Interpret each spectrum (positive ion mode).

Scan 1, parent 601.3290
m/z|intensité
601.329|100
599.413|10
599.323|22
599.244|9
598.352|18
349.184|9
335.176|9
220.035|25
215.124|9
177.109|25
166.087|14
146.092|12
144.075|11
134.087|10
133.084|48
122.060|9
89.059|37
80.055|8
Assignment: By mass alone: 144.075 C5H10N3O2+, 89.059 C4H9O2+. Often a marker: 89.059 (polyethylene glycol unit); isomers are possible. Retention time: 256 s.

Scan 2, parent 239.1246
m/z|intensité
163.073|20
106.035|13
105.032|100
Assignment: Ranked ion formulas (unconfirmed): C8H19N2O6+ (score 0.09, explains 74%). Retention time: 265 s.

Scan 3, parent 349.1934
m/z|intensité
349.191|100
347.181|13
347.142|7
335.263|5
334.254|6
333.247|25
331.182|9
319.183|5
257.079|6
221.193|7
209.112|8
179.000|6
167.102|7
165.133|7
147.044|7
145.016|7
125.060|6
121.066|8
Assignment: Mass differences fit H2O to 331.182, CH2O to 319.183. Retention time: 267 s.

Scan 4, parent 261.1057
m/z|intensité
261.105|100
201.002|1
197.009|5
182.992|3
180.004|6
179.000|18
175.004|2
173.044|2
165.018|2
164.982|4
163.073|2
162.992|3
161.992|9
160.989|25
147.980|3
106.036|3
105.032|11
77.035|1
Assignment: Reads as calcium adduct ion (CaC10H23NO2S+). Confidence 0.59. Retention time: 269 s.

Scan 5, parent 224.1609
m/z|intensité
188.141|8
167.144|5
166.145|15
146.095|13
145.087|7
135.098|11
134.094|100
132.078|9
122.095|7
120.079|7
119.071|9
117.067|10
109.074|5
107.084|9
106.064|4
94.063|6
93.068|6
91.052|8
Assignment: Ranked ion formulas (unconfirmed): C8H22N3O4+ (score 0.09, explains 76%). Retention time: 271 s.

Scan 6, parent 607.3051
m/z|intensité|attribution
605.375|24|
604.383|12|
366.137|23|
365.135|18|
302.155|26|
301.150|100|C11H25O9+
293.180|16|
291.163|11|
275.171|13|
273.158|22|
267.154|13|C13H24NaO4+
261.106|29|
180.099|26|
168.099|21|
166.083|58|
150.090|16|
148.073|19|
107.082|11|
Assignment: [M+Na]+ of C30H48O11; a weak lead is Cholic acid glucuronide, CC(CCC(=O)O)C1CCC2C3C(O)CC4CC(OC5OC(C(=O)O)C(O)C(O)C5O)CCC4(C)C3CC(O)C12C or something close to it. This ion alone may not settle the call. Confidence 0.55. Retention time: 277 s.

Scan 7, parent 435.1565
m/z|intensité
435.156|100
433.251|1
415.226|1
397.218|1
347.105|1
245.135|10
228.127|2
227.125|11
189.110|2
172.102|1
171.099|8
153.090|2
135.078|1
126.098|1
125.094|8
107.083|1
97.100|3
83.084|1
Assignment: By mass alone: 97.100 C7H13+, 83.084 C6H11+. Retention time: 279 s.

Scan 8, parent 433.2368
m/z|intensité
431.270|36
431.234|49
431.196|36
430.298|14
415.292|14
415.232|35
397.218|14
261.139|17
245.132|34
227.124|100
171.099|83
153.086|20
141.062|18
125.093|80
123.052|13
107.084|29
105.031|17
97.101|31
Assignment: Mass differences fit 2 H2O to 397.218. By mass alone: 97.101 C7H13+. Retention time: 285 s.

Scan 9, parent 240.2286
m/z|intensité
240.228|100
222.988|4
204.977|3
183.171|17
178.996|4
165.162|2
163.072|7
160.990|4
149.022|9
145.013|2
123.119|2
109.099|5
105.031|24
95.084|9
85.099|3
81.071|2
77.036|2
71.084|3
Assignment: By mass alone: 71.084 C5H11+. Retention time: 299 s.

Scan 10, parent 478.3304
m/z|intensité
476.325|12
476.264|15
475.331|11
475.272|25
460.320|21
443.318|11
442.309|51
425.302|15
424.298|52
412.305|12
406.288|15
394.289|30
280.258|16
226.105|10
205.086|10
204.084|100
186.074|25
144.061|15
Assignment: Mass differences fit H2O to 460.320, 2 H2O to 442.309, 3 H2O to 424.298. Retention time: 303 s.

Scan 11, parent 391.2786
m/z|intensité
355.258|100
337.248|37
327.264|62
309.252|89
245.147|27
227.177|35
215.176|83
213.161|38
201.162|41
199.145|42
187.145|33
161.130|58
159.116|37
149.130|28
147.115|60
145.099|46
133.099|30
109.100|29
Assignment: Ranked ion formulas (unconfirmed): C19H39N2O6+ (score 0.13, explains 96%). Mass differences fit 2 H2O to 355.258, 3 H2O to 337.248, CH2O2 + H2O to 327.264. Retention time: 315 s.

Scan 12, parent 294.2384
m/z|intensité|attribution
234.219|12|C14H29NNa+ (C2H4O2 lost)
225.201|20|
224.197|100|C12H27NNaO+ (C4H6O lost)
164.141|7|C9H19NNa+ (C7H14O2 lost)
160.989|7|
159.117|9|
154.119|13|C7H17NNaO+ (C9H16O lost)
151.111|8|
145.100|8|
135.116|16|
131.082|7|
121.099|17|
109.099|7|
107.084|7|
95.047|14|
93.068|10|
91.052|7|
83.086|10|C6H11+
Assignment: Ion formula probably C16H33NNaO2+. This ion alone may not settle the call. Confidence 0.60. Retention time: 318 s.

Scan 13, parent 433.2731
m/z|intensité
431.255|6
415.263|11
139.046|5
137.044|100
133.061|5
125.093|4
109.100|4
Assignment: Ranked ion formulas (unconfirmed): C24H37N2O5+ (score 0.23, explains 83%). Mass differences fit H2O to 415.263. Retention time: 319 s.

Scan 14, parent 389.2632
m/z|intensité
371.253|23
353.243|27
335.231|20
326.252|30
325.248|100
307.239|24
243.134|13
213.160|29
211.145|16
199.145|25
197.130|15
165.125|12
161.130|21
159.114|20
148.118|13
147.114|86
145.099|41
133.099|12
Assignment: Ranked ion formulas (unconfirmed): C19H37N2O6+ (score 0.35, explains 91%). Mass differences fit H2O to 371.253, 2 H2O to 353.243, 3 H2O to 335.231, CH2O2 + H2O to 325.248. Retention time: 330 s.

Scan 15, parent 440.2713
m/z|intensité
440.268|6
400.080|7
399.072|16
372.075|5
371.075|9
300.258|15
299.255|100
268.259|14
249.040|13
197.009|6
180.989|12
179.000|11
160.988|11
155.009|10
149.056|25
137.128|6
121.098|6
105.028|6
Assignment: Mass differences fit C2H8NO4P to 299.255. Retention time: 352 s.

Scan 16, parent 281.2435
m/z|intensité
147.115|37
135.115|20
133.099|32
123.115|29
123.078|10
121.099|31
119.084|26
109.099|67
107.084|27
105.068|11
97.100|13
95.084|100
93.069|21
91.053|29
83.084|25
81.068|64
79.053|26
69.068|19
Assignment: By mass alone: 97.100 C7H13+, 83.084 C6H11+, 69.068 C5H9+. Retention time: 357 s.

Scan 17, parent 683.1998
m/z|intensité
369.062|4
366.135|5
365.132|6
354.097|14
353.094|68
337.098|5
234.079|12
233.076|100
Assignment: Ranked ion formulas (unconfirmed): C38H32N2NaO9+ (score 0.13, explains 91%). Retention time: 359 s.

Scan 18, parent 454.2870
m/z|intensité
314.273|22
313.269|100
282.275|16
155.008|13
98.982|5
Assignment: Ion formula probably C21H43NO7P+. What was isolated is the M+2 isotope of that ion. Confidence 0.51. Retention time: 368 s.

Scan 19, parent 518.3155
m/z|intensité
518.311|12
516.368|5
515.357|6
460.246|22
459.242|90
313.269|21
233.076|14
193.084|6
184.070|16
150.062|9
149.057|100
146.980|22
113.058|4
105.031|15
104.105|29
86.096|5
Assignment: Mass differences fit C3H9N to 459.242. By mass alone: 104.105 C5H14NO+, 86.096 C5H12N+. Often a marker: 104.105 (choline); isomers are possible. Retention time: 372 s.

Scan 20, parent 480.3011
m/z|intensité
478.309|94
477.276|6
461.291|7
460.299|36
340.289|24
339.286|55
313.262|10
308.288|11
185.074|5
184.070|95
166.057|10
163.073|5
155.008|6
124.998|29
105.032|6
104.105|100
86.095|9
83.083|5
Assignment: By mass alone: 104.105 C5H14NO+, 86.095 C5H12N+. Often a marker: 104.105 (choline); isomers are possible. Retention time: 378 s.

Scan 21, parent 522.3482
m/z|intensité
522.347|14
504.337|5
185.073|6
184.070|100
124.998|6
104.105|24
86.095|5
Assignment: Ion formula probably C26H51NO7P+. What was isolated is the M+2 isotope of that ion. Retention time: 381 s.

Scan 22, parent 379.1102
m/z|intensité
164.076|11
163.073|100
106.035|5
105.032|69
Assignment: Ranked ion formulas (unconfirmed): C19H18F3N2OS+ (score 0.32, explains 95%). Retention time: 382 s.

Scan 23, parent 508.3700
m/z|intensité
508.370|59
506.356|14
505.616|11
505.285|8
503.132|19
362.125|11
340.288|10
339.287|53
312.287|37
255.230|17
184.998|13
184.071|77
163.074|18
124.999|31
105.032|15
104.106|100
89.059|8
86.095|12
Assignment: By mass alone: 104.106 C5H14NO+, 89.059 C4H9O2+, 86.095 C5H12N+. Often a marker: 104.106 (choline); isomers are possible. Retention time: 391 s.

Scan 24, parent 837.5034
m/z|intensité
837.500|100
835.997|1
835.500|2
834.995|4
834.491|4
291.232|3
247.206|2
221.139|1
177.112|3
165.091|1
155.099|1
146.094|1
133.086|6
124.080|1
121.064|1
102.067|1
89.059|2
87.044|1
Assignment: By mass alone: 89.059 C4H9O2+, 87.044 C4H7O2+. Often a marker: 89.059 (polyethylene glycol unit); isomers are possible. Retention time: 391 s.

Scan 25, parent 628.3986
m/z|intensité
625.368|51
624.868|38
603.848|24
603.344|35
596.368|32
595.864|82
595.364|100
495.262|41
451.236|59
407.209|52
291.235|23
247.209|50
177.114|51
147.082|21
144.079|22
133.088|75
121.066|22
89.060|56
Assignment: By mass alone: 89.060 C4H9O2+. Often a marker: 89.060 (polyethylene glycol unit); isomers are possible. Retention time: 399 s.

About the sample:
Organism or sample type: Homo sapiens
Instrument: maXis
Preparation in this study: Swabs extracted in 90% ethanol; samples injected in 50% MeOH with 1 uM sulfadimethoxine; C18 reversed-phase UHPLC on a Bruker maXis Impact, positive mode MS/MS.
This injection: treatment: after probiotic supplement; clinical group: pregnant; method: C18 RP-UHPLC, positive, Bruker maXis Impact; material: rectal swab
Title: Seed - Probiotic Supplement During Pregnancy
